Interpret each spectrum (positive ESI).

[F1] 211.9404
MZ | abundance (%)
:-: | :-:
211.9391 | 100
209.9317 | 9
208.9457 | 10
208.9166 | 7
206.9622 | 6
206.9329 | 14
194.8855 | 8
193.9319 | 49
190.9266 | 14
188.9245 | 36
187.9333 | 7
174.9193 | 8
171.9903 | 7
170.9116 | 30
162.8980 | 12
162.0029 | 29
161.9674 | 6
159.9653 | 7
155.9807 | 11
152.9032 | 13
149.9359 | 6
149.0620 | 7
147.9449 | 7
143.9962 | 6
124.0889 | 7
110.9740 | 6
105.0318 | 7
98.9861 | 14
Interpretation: Likely inorganic or metal-containing ion. tR 669 s.

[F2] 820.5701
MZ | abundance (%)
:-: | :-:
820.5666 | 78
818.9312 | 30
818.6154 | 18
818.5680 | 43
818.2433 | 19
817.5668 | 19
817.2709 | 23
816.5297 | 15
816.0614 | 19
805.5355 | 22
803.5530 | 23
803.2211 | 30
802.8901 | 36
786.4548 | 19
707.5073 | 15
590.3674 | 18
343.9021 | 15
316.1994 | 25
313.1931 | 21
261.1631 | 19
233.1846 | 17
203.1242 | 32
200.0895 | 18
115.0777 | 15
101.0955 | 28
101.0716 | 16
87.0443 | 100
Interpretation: Small ions: 101.0716 C4H9N2O+, 87.0443 C4H7O2+. No formula scored well. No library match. tR 641 s.

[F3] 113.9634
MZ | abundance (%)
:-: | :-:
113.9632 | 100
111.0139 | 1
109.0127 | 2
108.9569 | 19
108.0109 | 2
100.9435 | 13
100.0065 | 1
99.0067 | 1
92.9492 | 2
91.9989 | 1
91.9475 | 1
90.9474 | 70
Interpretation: Likely inorganic or metal-containing ion. tR 667 s.

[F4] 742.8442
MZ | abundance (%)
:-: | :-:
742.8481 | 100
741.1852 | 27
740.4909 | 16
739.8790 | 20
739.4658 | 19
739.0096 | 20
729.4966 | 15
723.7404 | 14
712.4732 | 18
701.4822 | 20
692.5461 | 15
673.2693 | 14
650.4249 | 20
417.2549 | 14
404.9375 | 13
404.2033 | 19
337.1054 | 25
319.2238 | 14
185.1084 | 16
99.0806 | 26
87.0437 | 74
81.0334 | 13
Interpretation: Small ions: 99.0806 C6H11O+, 87.0437 C4H7O2+. No formula scored well. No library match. tR 657 s.

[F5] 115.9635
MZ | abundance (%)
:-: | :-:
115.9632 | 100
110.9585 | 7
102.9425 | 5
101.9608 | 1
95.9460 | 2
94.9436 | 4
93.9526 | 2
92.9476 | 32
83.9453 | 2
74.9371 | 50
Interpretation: Likely inorganic or metal-containing ion. tR 664 s.

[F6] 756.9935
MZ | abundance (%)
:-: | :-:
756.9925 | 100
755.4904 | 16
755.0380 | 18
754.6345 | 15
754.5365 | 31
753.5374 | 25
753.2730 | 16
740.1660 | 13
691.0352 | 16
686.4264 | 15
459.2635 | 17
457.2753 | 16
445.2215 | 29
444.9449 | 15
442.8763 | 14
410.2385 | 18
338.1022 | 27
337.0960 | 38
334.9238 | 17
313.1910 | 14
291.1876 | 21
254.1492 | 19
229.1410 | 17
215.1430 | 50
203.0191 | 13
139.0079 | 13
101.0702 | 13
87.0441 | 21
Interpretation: Small ions: 101.0702 C4H9N2O+, 87.0441 C4H7O2+. No formula scored well. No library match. tR 651 s.

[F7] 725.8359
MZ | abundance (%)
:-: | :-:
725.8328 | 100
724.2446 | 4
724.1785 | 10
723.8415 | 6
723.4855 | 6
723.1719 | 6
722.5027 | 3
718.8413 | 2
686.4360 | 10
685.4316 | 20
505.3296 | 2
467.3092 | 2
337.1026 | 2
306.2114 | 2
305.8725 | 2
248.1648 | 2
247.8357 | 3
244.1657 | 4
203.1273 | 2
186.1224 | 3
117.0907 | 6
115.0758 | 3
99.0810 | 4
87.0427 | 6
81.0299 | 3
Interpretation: Small ions: 115.0758 C6H11O2+, 99.0810 C6H11O+. No formula scored well. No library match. tR 651 s.

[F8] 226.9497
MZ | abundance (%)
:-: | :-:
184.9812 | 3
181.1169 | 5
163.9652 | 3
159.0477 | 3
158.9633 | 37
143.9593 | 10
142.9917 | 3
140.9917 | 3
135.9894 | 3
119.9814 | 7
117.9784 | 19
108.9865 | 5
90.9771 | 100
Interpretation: Likely inorganic or metal-containing ion. tR 642 s.

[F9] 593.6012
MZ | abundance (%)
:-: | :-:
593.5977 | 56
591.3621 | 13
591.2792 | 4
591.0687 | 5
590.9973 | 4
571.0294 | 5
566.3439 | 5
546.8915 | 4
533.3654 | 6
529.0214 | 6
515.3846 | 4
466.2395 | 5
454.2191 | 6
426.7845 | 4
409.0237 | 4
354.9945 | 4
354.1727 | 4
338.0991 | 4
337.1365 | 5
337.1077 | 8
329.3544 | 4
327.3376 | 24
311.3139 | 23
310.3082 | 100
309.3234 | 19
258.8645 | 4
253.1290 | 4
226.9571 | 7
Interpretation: [M+H]+ of C38H76N2O2; a weak lead is CCCCCCCCCCCCCCCCCC(=O)NCCNC(=O)CCCCCCCCCCCCCCCCC or something close to it. A better scan would help confirm this. tR 650 s.
Candidates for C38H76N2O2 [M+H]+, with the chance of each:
- CCCCCCCCCCCCCCCCCC(=O)NCCNC(=O)CCCCCCCCCCCCCCCCC 61%
- CC(C)CCCCCCCCCCCCCCC(=O)NCCNC(=O)CCCCCCCCCCCCCCC(C)C 7%
- not listed 32%
Peak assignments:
- 593.5977 precursor
- 327.3376 C20H43N2O+
- 310.3082 C20H40NO+

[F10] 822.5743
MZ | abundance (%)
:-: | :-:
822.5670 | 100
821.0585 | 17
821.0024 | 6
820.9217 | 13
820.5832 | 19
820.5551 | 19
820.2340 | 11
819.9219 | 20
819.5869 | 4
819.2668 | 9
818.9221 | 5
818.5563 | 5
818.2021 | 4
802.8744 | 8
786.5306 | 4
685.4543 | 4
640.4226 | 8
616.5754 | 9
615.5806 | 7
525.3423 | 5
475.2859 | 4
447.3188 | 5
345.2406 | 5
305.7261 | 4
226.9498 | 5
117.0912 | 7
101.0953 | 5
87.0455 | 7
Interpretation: Small ions: 117.0912 C6H13O2+. No formula scored well. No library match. tR 655 s.

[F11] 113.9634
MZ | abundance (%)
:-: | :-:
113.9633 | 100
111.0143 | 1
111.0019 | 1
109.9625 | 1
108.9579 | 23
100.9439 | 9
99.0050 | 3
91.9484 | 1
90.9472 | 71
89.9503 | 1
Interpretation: Likely inorganic or metal-containing ion. tR 667 s.

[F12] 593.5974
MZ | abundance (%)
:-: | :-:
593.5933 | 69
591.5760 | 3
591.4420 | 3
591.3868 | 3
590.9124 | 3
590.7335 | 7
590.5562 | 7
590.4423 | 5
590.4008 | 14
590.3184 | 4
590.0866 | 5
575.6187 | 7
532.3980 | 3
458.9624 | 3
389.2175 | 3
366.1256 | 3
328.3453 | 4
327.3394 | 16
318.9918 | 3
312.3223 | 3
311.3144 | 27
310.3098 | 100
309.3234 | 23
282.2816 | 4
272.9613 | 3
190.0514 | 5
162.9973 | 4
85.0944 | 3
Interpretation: [M+H]+ of C38H76N2O2; a weak lead is CCCCCCCCCCCCCCCCCC(=O)NCCNC(=O)CCCCCCCCCCCCCCCCC or something close to it. A better scan would help confirm this. tR 652 s.
Candidates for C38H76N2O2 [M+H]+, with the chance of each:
- CCCCCCCCCCCCCCCCCC(=O)NCCNC(=O)CCCCCCCCCCCCCCCCC 62%
- CC(C)CCCCCCCCCCCCCCC(=O)NCCNC(=O)CCCCCCCCCCCCCCC(C)C 6%
- not listed 32%
Peak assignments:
- 593.5933 precursor
- 310.3098 C20H40NO+

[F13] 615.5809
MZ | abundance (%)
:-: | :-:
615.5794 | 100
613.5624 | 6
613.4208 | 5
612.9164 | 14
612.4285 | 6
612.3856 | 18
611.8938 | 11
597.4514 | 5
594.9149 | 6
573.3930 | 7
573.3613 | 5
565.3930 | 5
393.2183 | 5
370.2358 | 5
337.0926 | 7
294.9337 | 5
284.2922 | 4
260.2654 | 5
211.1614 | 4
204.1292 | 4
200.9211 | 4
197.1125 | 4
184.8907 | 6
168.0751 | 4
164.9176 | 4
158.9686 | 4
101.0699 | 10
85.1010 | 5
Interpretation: Ion formula probably C38H76N2NaO2+. Another ion of the same compound would help confirm this. tR 647 s.

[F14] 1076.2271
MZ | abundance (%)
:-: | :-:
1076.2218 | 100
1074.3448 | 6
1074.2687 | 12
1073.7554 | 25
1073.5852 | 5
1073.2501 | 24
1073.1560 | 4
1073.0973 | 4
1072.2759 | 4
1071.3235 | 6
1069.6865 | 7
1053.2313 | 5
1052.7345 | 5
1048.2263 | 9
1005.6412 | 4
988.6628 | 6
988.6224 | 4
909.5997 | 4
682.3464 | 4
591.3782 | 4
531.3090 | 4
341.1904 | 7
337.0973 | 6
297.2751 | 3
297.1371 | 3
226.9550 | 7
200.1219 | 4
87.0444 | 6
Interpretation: Small ions: 87.0444 C4H7O2+. No formula scored well. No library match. tR 641 s.

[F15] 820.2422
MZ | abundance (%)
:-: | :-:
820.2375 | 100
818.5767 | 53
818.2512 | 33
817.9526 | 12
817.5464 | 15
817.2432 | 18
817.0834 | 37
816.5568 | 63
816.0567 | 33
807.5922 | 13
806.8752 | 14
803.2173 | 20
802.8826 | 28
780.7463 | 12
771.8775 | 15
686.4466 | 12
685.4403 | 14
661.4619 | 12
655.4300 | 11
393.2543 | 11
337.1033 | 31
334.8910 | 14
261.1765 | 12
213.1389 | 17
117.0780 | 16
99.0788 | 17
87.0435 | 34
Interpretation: Precursor loses NH3 to 803.2173. Small ions: 87.0435 C4H7O2+. No formula scored well. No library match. tR 643 s.

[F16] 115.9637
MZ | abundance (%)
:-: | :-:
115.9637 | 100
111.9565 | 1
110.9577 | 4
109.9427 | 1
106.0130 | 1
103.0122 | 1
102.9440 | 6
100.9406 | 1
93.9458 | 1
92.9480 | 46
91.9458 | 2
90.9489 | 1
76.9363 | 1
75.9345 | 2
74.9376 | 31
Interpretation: Likely inorganic or metal-containing ion. tR 666 s.

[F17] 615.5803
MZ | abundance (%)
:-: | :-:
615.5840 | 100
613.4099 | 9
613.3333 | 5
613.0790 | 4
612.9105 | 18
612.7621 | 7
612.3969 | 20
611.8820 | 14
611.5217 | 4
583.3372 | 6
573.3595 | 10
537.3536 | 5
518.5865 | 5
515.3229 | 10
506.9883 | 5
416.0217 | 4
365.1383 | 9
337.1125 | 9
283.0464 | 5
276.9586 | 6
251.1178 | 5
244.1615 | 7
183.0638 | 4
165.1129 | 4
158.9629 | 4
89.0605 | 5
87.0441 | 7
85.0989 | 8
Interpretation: Small ions: 89.0605 C4H9O2+, 87.0441 C4H7O2+. Commonly read as 89.0605 (polyethylene glycol unit), though other structures fit. No formula scored well. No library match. tR 646 s.

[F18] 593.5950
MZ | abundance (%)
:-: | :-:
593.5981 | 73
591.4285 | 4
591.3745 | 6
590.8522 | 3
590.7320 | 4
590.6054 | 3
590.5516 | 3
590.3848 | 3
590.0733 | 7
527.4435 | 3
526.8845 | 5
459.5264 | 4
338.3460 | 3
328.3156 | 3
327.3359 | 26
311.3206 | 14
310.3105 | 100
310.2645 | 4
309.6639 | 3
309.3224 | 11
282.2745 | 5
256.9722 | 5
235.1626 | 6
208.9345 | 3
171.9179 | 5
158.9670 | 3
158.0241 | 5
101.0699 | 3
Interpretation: Ion formula probably C38H77N2O2+. tR 652 s.
Candidates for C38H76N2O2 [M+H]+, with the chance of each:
- CCCCCCCCCCCCCCCCCC(=O)NCCNC(=O)CCCCCCCCCCCCCCCCC 44%
- not listed 56%
Peak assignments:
- 593.5981 precursor
- 327.3359 C20H43N2O+
- 310.3105 C20H40NO+

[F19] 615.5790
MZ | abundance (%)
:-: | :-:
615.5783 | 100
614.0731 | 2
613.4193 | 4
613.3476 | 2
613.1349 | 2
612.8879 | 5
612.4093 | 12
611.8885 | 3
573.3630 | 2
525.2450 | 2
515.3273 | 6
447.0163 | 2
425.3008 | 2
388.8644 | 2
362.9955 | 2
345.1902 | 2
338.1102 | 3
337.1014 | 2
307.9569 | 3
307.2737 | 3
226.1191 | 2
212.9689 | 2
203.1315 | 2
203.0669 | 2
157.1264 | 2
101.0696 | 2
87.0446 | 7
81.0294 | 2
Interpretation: Ion formula probably C38H76N2NaO2+. Another ion of the same compound would help confirm this. tR 649 s.

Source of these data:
Organism: Homo sapiens
Acquired on: maXis
Preparation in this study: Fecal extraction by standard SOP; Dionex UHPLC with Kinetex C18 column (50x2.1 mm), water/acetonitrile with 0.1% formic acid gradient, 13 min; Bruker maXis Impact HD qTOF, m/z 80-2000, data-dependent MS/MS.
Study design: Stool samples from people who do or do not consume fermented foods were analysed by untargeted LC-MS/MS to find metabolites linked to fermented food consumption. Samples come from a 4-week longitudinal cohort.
Material: feces
Study: Danone fermentation study
Tags: fecal, fermentation, fermented foods
